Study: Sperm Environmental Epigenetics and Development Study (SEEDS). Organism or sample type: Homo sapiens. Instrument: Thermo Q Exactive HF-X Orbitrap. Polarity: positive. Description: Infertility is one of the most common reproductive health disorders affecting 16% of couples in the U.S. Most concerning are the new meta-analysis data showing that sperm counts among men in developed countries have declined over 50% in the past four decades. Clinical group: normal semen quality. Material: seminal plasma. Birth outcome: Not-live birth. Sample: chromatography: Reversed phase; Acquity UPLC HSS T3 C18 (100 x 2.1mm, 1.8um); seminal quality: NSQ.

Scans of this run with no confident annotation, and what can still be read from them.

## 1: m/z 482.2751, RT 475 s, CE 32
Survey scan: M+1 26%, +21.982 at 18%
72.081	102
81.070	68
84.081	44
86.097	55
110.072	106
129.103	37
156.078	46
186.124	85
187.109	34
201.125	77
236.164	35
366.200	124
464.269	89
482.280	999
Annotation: Fragments with one fitting formula: 110.072 C5H8N3+, 86.097 C5H12N+, 84.081 C5H10N+, 81.070 C6H9+, 72.081 C4H10N+. Possible markers: 110.072 (histidine immonium), 86.097 (leucine or isoleucine immonium), 84.081 (lysine or pipecolate immonium).

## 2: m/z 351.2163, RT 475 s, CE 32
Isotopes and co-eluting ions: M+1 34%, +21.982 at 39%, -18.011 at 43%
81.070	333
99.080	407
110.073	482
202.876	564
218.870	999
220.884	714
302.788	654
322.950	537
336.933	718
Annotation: Tentative composition C20H31O5+. Some main peaks are unassigned, so the spectrum may be mixed.

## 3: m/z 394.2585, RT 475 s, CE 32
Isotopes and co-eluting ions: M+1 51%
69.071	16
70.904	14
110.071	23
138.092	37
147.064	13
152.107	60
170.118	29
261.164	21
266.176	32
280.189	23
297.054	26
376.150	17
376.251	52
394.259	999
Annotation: Tentative composition C22H36NO5+.

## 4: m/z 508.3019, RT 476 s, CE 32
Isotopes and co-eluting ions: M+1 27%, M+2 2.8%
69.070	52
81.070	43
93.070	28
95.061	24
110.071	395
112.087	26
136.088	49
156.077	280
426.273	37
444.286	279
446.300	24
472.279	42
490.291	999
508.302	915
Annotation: C26H42N3O7+; most likely C26H41N3O7 as [M+H]+. No structure assigned. Confidence 0.80.
Peaks:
- 508.302 precursor
- 490.291 C26H40N3O6+ loss of H2O
- 472.279 C26H38N3O5+ loss of 2 H2O
- 444.286 C25H38N3O4+ loss of CH2O2 + H2O
- 156.077 C6H10N3O2+
- 136.088 C7H10N3+
- 110.071 C5H8N3+
- 81.070 C6H9+
- 69.070 C5H9+

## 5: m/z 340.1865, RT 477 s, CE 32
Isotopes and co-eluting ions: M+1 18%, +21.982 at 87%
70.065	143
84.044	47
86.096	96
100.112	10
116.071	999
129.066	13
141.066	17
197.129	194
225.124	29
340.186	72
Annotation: [M+H]+ of C16H25N3O5; a weak lead is CCC(C)C(NC(=O)C1CCC(=O)N1)C(=O)N1CCCC1C(=O)O or something close to it. Confidence 0.60.
Peaks:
- 340.186 precursor
- 197.129 C10H17N2O2+
- 116.071 C5H10NO2+
- 86.096 C5H12N+
- 84.044 C4H6NO+
- 70.065 C4H8N+
Possible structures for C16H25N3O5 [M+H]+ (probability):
- 0.60 CCC(C)C(NC(=O)C1CCC(=O)N1)C(=O)N1CCCC1C(=O)O
- 0.11 CC(C)CC(NC(=O)C1CCC(=O)N1)C(=O)N1CCCC1C(=O)O
- 0.29 none of these

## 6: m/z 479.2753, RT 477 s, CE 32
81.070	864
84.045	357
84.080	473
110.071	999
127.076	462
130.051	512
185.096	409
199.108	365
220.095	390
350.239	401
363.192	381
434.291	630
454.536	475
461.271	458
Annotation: Tentative composition C25H39N2O7+. Another ion of the same compound would help confirm this. Confidence 0.70. The spectrum may be mixed.
Peaks:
- 363.192 C19H27N2O5+
- 199.108 C9H15N2O3+
- 185.096 C13H13O+
- 130.051 C5H8NO3+
- 127.076 C7H11O2+
- 84.080 C5H10N+
- 84.045 C4H6NO+
- 81.070 C6H9+

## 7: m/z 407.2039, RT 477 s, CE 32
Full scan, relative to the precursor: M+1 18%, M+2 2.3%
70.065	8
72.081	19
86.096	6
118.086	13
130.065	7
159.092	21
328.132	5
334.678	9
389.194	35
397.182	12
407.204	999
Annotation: Ranked ion formulas (unconfirmed): C18H27N6O5+ (75% of fragment height). The first would be C18H26N6O5 as [M+H]+. Assuming C18H27N6O5+: peaks explained: 389.194 C18H25N6O4+, 159.092 C10H11N2+, 130.065 C9H8N+, 118.086 C5H12NO2+, 86.096 C5H12N+, 72.081 C4H10N+, 70.065 C4H8N+. Neutral losses: H2O to 389.194.

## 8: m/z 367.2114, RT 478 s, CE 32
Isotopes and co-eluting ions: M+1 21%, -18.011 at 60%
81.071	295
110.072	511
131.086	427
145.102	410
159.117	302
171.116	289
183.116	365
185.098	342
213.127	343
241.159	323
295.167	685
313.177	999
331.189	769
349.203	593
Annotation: Fragments with one fitting formula: 171.116 C13H15+, 159.117 C12H15+, 110.072 C5H8N3+. Possible markers: 110.072 (histidine immonium).

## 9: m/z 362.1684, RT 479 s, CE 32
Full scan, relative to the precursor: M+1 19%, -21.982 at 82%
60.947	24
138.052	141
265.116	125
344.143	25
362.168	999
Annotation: Tentative composition C16H25N3NaO5+. Confidence 0.89.
Peaks:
- 362.168 precursor
- 265.116 C11H18N2NaO4+ loss of C5H7NO
- 138.052 C5H9NNaO2+
Possible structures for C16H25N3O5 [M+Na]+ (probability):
- 0.30 CCC(C)C(NC(=O)C1CCC(=O)N1)C(=O)N1CCCC1C(=O)O
- 0.08 CC(C)CC(NC(=O)C1CCC(=O)N1)C(=O)N1CCCC1C(=O)O
- 0.05 CCCCC(NC(=O)C1CCC(=O)N1)C(=O)N1CCCC1C(=O)O
- 0.57 none of these

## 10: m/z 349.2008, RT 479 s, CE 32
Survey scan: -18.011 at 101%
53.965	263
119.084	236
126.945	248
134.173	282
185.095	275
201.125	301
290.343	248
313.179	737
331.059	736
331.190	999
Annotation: Ion formula C20H29O5+; adduct and structure open.

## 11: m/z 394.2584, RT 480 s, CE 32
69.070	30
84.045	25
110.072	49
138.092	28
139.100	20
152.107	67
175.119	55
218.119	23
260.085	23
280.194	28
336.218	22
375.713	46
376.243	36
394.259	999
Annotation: Ion formula C22H36NO5+; adduct and structure open. A better scan would help confirm this. The spectrum may be mixed.

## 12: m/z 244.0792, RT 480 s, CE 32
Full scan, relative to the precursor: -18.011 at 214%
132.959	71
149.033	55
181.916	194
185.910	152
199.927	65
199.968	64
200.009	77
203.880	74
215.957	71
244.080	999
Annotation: Ion formula C8H15NNaO6+; adduct and structure open. A better scan would help confirm this.

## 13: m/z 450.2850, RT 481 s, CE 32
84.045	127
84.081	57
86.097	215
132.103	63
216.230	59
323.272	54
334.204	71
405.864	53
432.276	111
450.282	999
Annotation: Neutral losses: H2O to 432.276. Fragments with one fitting formula: 86.097 C5H12N+, 84.081 C5H10N+, 84.045 C4H6NO+. Possible markers: 86.097 (leucine or isoleucine immonium), 84.081 (lysine or pipecolate immonium), 84.045 (glutamate or glutamine fragment). The spectrum may be mixed.

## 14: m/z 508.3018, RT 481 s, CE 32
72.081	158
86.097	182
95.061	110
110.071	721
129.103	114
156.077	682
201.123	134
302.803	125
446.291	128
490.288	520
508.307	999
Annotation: Fragments with one fitting formula: 156.077 C6H10N3O2+, 129.103 C6H13N2O+, 110.071 C5H8N3+, 86.097 C5H12N+, 72.081 C4H10N+. Possible markers: 110.071 (histidine immonium), 86.097 (leucine or isoleucine immonium).

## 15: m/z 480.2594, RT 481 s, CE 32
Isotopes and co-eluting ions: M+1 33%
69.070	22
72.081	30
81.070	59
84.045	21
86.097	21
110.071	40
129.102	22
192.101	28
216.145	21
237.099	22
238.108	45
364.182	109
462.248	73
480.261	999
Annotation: Neutral losses: H2O to 462.248. Fragments with one fitting formula: 129.102 C6H13N2O+, 110.071 C5H8N3+, 86.097 C5H12N+, 84.045 C4H6NO+, 81.070 C6H9+, 72.081 C4H10N+, 69.070 C5H9+. Possible markers: 110.071 (histidine immonium), 86.097 (leucine or isoleucine immonium), 84.045 (glutamate or glutamine fragment).
